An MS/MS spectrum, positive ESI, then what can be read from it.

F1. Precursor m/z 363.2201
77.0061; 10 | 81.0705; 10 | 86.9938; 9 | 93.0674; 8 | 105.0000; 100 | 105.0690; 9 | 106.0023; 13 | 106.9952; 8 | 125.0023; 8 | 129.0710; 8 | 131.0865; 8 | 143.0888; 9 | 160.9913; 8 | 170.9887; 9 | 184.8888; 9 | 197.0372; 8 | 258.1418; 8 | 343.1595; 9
Small ions: 131.0865 C10H11+, 129.0710 C10H9+, 81.0705 C6H9+. It comes off at 407 s.

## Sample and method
Source: Homo sapiens
Mass spectrometer: maXis
Method: RPLC positive mode, maXis impact HD
Material: breast milk
Data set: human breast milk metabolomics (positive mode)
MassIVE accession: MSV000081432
